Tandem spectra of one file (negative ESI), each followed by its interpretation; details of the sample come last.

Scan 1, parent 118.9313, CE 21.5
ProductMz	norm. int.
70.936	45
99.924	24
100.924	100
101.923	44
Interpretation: Likely inorganic or metal-containing ion. The spectrum may be mixed. Observed at 6.4 min.

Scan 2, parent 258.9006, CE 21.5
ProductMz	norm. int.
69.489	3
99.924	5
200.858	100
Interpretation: Likely inorganic or metal-containing ion. This scan alone may not settle the call. Observed at 6.4 min.

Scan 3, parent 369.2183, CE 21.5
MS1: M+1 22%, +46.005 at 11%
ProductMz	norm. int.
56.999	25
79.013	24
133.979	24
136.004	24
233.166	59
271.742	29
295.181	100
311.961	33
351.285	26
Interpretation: Tentative composition C22H29N2O3-. This scan alone may not settle the call. Observed at 6.4 min.

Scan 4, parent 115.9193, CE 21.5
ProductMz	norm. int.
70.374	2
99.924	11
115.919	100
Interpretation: Likely inorganic or metal-containing ion. This scan alone may not settle the call. Observed at 6.4 min.

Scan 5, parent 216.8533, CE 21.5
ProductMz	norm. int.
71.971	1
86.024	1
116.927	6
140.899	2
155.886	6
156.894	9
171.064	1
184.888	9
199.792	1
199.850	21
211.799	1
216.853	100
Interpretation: Likely inorganic or metal-containing ion. Observed at 6.4 min.

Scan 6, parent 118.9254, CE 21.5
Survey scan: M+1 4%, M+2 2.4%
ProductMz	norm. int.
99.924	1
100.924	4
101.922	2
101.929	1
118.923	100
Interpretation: Likely inorganic or metal-containing ion. Observed at 6.4 min.

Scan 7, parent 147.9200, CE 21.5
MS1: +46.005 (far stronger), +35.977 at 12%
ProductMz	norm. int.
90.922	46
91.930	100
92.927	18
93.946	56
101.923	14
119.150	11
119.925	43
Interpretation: Likely inorganic or metal-containing ion. Observed at 6.4 min.

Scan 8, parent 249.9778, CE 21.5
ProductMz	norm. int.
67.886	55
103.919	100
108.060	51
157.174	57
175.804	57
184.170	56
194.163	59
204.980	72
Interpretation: Likely inorganic or metal-containing ion. This scan alone may not settle the call. The spectrum may be mixed. Observed at 6.4 min.

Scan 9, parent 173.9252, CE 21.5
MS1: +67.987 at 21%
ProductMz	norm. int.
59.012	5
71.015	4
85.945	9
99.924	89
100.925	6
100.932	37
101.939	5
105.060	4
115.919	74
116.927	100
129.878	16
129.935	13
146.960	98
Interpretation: Likely inorganic or metal-containing ion. Observed at 6.4 min.

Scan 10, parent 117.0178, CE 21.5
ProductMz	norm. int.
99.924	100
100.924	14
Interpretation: Likely inorganic or metal-containing ion. This scan alone may not settle the call. The spectrum may be mixed. Observed at 6.5 min.

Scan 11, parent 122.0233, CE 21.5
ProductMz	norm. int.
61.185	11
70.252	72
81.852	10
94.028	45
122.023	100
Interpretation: Likely inorganic or metal-containing ion. This scan alone may not settle the call. Observed at 6.5 min.

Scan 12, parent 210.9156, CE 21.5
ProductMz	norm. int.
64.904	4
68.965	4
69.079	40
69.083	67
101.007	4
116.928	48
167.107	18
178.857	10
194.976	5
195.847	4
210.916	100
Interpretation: Likely inorganic or metal-containing ion. This scan alone may not settle the call. The spectrum may be mixed. Observed at 6.5 min.

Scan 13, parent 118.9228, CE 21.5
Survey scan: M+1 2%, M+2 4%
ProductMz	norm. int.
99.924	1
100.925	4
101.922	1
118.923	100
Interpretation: Likely inorganic or metal-containing ion. Observed at 6.5 min.

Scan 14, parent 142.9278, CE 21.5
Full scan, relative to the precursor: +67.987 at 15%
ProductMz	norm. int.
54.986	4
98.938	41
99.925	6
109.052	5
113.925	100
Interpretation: Likely inorganic or metal-containing ion. This scan alone may not settle the call. Observed at 6.5 min.

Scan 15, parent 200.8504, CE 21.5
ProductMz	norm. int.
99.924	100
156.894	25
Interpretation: Likely inorganic or metal-containing ion. This scan alone may not settle the call. The spectrum may be mixed. Observed at 6.5 min.

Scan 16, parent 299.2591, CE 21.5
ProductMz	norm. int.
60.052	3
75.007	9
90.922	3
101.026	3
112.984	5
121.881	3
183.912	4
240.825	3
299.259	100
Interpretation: Tentative composition C18H35O3-. Observed at 6.5 min.

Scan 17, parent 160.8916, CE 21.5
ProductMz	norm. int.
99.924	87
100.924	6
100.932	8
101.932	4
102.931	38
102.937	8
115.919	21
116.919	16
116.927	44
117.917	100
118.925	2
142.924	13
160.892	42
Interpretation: Likely inorganic or metal-containing ion. The spectrum may be mixed. Observed at 6.5 min.

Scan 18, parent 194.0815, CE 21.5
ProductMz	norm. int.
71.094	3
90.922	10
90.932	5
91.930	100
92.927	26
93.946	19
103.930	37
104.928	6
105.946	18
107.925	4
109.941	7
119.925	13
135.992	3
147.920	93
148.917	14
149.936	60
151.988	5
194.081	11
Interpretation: Likely inorganic or metal-containing ion. The spectrum may be mixed. Observed at 6.5 min.

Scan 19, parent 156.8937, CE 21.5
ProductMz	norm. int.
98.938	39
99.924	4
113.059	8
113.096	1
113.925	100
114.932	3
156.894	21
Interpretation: Likely inorganic or metal-containing ion. The spectrum may be mixed. Observed at 6.5 min.

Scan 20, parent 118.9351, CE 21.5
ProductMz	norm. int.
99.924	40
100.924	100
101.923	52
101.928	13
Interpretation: Likely inorganic or metal-containing ion. This scan alone may not settle the call. The spectrum may be mixed. Observed at 6.5 min.

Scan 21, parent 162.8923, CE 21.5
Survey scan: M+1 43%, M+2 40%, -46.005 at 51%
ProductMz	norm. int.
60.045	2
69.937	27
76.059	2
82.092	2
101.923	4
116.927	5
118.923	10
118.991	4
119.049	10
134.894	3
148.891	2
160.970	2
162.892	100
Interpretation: Likely inorganic or metal-containing ion. Observed at 6.5 min.

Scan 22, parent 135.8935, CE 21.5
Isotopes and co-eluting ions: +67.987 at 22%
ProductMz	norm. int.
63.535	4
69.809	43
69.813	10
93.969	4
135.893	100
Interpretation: Likely inorganic or metal-containing ion. This scan alone may not settle the call. Observed at 6.5 min.

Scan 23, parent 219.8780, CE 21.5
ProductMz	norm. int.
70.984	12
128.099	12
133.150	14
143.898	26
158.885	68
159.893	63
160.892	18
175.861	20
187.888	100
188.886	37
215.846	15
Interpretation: Likely inorganic or metal-containing ion. The spectrum may be mixed. Observed at 6.5 min.

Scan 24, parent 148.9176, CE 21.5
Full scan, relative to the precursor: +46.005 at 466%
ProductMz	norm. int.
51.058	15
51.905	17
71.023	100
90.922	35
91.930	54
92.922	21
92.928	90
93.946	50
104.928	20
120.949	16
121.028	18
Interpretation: Likely inorganic or metal-containing ion. This scan alone may not settle the call. Observed at 6.5 min.

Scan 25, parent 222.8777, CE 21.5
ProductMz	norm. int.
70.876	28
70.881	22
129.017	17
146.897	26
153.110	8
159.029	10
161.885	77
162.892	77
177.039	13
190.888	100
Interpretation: Likely inorganic or metal-containing ion. Observed at 6.6 min.

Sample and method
Sample origin: Solanum lycopersicum
Mass spectrometer: Thermo Q Exactive Plus Orbitrap
Strain: Moneymaker
Method: C30 reversed phase, negative mode
Treatment: hypoxia (48 h waterlogging)
Material: roots
Extract: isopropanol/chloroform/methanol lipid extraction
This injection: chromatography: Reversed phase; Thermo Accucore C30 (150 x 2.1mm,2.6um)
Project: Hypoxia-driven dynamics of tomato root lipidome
